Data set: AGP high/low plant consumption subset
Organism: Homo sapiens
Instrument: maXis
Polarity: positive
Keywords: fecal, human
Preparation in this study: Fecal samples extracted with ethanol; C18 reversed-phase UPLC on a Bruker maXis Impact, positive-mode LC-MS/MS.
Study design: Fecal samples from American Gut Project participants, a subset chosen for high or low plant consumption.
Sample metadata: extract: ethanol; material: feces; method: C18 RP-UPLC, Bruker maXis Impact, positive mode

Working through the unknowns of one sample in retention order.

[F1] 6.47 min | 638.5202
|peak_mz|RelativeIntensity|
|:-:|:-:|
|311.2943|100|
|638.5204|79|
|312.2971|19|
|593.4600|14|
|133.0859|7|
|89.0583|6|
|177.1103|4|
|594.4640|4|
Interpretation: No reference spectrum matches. Ranked ion formulas (unconfirmed): C34H72NO9+ (47% of fragment height). Precursor loses C2H7N to 593.4600. By mass alone: 133.0859 C6H13O3+.

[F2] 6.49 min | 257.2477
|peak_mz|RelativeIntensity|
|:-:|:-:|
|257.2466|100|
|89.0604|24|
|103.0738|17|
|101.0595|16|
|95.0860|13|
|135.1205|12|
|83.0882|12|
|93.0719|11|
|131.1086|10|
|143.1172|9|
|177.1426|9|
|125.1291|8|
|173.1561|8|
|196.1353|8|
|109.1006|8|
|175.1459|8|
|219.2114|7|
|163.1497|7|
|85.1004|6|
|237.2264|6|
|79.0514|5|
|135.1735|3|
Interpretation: Ion C16H33O2+, likely [M+H]+ of C16H32O2; structure open.

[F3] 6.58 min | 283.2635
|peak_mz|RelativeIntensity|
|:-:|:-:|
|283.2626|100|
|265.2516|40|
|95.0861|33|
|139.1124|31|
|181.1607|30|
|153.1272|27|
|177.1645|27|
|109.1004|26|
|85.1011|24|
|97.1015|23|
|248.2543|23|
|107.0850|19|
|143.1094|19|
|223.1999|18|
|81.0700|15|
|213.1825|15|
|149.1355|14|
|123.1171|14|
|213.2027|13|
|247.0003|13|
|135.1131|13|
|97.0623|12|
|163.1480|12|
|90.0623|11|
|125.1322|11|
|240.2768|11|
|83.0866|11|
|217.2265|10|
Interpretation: Ion formula C18H35O2+; adduct and structure open. Possibly formed in the source.

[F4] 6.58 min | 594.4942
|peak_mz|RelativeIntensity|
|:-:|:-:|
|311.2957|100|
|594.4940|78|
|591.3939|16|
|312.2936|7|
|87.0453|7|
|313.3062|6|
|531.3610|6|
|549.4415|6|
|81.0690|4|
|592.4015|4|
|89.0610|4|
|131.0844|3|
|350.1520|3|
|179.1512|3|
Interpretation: Tentative composition C32H68NO8+.

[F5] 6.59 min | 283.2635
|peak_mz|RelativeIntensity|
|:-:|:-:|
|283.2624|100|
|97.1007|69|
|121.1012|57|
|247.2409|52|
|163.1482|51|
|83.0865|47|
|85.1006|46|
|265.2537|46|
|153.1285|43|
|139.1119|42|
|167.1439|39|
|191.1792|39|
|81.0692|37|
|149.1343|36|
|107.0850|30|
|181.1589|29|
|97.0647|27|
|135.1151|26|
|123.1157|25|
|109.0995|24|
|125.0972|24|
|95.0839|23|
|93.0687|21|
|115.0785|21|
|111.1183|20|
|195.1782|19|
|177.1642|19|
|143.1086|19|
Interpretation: Ion formula C18H35O2+; adduct and structure open. A better scan would help confirm this.

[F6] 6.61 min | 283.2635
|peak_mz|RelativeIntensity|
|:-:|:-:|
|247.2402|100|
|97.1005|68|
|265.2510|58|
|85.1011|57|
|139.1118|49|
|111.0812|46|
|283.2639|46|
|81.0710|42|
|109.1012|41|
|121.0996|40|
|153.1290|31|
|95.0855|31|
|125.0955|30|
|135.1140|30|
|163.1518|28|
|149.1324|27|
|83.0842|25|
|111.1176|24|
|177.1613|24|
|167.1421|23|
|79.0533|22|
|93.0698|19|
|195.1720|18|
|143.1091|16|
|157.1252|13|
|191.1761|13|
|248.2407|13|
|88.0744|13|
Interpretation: Ion formula C18H35O2+; adduct and structure open. Possibly formed in the source.
Peaks:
  79.0533: C6H7+
  85.1011: C6H13+
  93.0698: C7H9+
  95.0855: C7H11+
  97.1005: C7H13+
  109.1012: C8H13+
  111.0812: C7H11O+
  125.0955: C8H13O+
  139.1118: C9H15O+
  149.1324: C11H17+
  167.1421: C11H19O+
  265.2510: C18H33O+ loss of H2O
  283.2639: C18H35O2+ precursor

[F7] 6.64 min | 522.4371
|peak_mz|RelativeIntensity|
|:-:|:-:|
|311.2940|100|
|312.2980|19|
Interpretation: Ion formula C28H60NO7+; adduct and structure open. Much of the strong signal is not assigned to this ion.

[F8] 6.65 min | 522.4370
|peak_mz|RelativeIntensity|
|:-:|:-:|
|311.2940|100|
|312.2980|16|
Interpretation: Ion formula C28H60NO7+; adduct and structure open. Much of the strong signal is not assigned to this ion.

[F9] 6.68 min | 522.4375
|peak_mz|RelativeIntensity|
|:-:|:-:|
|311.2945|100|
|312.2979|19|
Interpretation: Ion formula C28H60NO7+; adduct and structure open. Much of the strong signal is not assigned to this ion.

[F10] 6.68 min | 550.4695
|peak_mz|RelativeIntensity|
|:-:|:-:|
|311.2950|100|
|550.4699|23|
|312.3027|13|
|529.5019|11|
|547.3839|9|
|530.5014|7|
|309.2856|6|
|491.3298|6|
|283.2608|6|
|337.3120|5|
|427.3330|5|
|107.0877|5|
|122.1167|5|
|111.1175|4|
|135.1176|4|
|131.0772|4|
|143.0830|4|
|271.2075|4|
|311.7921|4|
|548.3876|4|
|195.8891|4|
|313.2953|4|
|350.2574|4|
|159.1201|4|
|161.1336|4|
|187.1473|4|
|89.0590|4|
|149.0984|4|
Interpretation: Ion formula C30H64NO7+; adduct and structure open. A better scan would help confirm this. Much of the strong signal is not assigned to this ion.

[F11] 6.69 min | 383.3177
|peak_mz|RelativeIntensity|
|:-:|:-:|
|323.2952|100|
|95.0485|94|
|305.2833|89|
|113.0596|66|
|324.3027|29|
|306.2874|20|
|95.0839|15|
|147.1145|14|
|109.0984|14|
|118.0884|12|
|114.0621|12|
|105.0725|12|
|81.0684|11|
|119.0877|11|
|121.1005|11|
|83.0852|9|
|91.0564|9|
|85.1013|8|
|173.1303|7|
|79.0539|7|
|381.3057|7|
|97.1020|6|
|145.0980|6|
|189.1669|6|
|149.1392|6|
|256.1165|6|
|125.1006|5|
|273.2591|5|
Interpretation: [M+H]+ of C23H42O4; a weak lead is [(E)-2-hydroxy-4-oxohenicos-5-enyl] acetate, CCCCCCCCCCCCCCCC=CC(=O)CC(O)COC(C)=O or something close to it.
Peaks:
  79.0539: C6H7+
  83.0852: C6H11+
  85.1013: C6H13+
  95.0485: C6H7O+
  113.0596: C6H9O2+
  121.1005: C9H13+
  305.2833: C21H37O+ loss of C2H6O3
  323.2952: C21H39O2+ loss of C2H4O2
Candidates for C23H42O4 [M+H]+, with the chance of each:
  0.61 [(E)-2-hydroxy-4-oxohenicos-5-enyl] acetate, CCCCCCCCCCCCCCCC=CC(=O)CC(O)COC(C)=O
  0.04 [(2R,3R,4R)-4-hexadecyl-2-methyl-5-oxooxolan-3-yl] acetate, CCCCCCCCCCCCCCCCC1C(=O)OC(C)C1OC(C)=O
  0.35 not listed

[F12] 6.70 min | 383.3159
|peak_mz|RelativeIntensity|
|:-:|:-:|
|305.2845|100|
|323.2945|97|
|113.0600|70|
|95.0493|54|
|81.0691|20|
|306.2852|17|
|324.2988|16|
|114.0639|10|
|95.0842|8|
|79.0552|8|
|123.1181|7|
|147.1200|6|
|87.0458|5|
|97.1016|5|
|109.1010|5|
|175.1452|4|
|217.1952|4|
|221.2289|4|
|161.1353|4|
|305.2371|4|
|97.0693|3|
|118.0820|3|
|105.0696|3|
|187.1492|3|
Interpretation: [M+H]+ of C23H42O4; a weak lead is [(E)-2-hydroxy-4-oxohenicos-5-enyl] acetate, CCCCCCCCCCCCCCCC=CC(=O)CC(O)COC(C)=O or something close to it.
Peaks:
  81.0691: C6H9+
  95.0493: C6H7O+
  97.1016: C7H13+
  109.1010: C8H13+
  113.0600: C6H9O2+
  305.2845: C21H37O+ loss of C2H6O3
  323.2945: C21H39O2+ loss of C2H4O2
Candidates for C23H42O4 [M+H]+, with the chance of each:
  0.63 [(E)-2-hydroxy-4-oxohenicos-5-enyl] acetate, CCCCCCCCCCCCCCCC=CC(=O)CC(O)COC(C)=O
  0.04 [(2R,3R,4R)-4-hexadecyl-2-methyl-5-oxooxolan-3-yl] acetate, CCCCCCCCCCCCCCCCC1C(=O)OC(C)C1OC(C)=O
  0.33 not listed

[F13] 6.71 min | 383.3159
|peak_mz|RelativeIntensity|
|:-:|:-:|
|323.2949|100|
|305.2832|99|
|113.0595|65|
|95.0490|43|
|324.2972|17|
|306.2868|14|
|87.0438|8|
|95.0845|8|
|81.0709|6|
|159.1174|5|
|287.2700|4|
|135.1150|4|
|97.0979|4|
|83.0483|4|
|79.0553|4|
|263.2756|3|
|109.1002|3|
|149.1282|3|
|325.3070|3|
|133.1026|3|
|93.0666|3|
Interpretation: [M+H]+ of C23H42O4; a weak lead is [(E)-2-hydroxy-4-oxohenicos-5-enyl] acetate, CCCCCCCCCCCCCCCC=CC(=O)CC(O)COC(C)=O or something close to it.
Peaks:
  83.0483: C5H7O+
  87.0438: C4H7O2+
  95.0490: C6H7O+
  95.0845: C7H11+
  113.0595: C6H9O2+
  159.1174: C12H15+
  305.2832: C21H37O+ loss of C2H6O3
  323.2949: C21H39O2+ loss of C2H4O2
Candidates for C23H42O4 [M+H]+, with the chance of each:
  0.64 [(E)-2-hydroxy-4-oxohenicos-5-enyl] acetate, CCCCCCCCCCCCCCCC=CC(=O)CC(O)COC(C)=O
  0.04 [(2R,3R,4R)-4-hexadecyl-2-methyl-5-oxooxolan-3-yl] acetate, CCCCCCCCCCCCCCCCC1C(=O)OC(C)C1OC(C)=O
  0.32 not listed

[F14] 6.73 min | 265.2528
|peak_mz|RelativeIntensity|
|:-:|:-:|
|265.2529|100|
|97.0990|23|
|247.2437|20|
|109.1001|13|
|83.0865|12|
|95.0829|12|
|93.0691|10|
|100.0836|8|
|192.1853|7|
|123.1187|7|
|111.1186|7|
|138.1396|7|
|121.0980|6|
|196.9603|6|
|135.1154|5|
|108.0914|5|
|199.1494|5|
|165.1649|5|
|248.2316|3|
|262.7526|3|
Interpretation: Ion C18H33O+, likely [M+H]+ of C18H32O; structure open.

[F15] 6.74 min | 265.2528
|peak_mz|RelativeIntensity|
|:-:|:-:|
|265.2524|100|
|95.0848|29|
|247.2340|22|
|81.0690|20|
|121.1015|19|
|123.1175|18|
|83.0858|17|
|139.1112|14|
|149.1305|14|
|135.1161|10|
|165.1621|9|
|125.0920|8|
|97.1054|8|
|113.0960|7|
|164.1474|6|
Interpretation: Ion C18H33O+, likely [M+H]+ of C18H32O; structure open.
Peaks:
  81.0690: C6H9+
  83.0858: C6H11+
  95.0848: C7H11+
  113.0960: C7H13O+
  121.1015: C9H13+
  123.1175: C9H15+
  135.1161: C10H15+
  139.1112: C9H15O+
  265.2524: C18H33O+ precursor
